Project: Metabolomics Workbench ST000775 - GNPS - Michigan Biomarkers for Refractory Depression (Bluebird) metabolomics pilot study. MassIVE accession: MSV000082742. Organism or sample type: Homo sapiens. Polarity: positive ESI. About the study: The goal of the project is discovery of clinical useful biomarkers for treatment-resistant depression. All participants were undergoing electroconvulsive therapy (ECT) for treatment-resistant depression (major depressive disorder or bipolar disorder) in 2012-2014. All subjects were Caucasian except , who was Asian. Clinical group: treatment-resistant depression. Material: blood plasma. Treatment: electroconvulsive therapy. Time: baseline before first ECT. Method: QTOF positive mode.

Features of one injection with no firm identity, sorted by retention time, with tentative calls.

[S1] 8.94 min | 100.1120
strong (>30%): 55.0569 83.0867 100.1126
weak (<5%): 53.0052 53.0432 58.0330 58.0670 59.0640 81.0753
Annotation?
Ion formula C6H14N+; adduct and structure open.

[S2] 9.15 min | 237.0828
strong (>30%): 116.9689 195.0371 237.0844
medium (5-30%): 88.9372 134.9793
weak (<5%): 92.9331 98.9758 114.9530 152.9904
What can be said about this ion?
Reads as calcium adduct ion (CaC8H21O3S+).

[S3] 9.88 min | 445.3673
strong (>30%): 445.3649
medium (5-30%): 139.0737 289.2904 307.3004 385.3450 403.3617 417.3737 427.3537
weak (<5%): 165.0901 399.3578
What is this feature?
Neutral losses: CO to 417.3737.

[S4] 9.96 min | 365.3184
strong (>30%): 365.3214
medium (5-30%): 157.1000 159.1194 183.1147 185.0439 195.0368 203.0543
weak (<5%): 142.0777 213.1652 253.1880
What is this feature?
Ion formula probably C27H41+.

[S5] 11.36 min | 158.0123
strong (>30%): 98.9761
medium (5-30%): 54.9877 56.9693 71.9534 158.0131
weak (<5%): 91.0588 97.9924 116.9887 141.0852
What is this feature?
Reads as inorganic or metal-containing ion.

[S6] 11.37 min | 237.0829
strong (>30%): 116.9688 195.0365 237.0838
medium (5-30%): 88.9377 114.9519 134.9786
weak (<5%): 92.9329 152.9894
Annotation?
Reads as calcium adduct ion (CaC8H21O3S+).

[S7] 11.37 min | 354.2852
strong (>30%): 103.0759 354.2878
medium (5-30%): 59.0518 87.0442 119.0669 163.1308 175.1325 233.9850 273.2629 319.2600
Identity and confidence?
Fragments with one fitting formula: 87.0442 C4H7O2+.

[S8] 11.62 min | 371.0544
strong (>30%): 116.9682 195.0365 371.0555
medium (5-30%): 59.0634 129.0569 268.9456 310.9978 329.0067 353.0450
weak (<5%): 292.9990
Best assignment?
Reads as metal adduct ion.

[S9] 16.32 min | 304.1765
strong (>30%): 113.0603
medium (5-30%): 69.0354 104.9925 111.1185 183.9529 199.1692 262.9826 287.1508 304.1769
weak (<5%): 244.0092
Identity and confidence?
Ranked ion formulas (unconfirmed): C14H26NO6+ (34% of fragment height); C14H27ClN3O2+ (41% of fragment height). Neutral losses: NH3 to 287.1508.

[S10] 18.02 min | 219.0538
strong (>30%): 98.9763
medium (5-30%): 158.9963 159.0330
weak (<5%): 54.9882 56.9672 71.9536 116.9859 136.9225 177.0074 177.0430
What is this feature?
Reads as metal adduct ion.

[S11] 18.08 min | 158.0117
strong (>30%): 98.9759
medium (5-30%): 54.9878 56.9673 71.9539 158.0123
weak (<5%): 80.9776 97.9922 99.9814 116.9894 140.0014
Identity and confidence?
Reads as inorganic or metal-containing ion.

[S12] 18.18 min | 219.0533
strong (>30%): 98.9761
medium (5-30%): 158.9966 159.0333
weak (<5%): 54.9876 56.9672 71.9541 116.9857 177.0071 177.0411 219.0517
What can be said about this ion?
Reads as metal adduct ion.

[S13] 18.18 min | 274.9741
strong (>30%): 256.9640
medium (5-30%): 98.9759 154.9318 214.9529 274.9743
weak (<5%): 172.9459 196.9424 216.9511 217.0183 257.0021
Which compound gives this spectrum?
Reads as inorganic or metal-containing ion.

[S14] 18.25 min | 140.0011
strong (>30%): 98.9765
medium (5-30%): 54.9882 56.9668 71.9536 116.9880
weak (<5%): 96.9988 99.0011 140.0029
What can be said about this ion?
Reads as inorganic or metal-containing ion.

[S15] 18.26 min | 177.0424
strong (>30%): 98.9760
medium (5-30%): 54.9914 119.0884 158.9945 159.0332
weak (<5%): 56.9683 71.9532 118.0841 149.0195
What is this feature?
Reads as metal adduct ion.

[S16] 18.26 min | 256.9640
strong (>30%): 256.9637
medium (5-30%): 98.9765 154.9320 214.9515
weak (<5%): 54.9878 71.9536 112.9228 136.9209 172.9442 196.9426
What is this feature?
Reads as inorganic or metal-containing ion.

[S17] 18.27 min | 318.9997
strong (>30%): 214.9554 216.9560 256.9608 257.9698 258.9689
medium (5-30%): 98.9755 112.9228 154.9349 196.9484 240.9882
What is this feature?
Reads as inorganic or metal-containing ion.

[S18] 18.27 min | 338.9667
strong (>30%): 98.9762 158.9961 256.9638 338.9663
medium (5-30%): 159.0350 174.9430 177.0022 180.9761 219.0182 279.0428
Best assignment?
Reads as inorganic or metal-containing ion.

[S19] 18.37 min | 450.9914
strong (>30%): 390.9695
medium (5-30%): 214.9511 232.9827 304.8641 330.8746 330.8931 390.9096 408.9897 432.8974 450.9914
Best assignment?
Reads as inorganic or metal-containing ion.

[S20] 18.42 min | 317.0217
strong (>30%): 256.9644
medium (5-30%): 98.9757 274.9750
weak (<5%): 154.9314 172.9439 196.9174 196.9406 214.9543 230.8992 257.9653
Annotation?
Reads as inorganic or metal-containing ion.
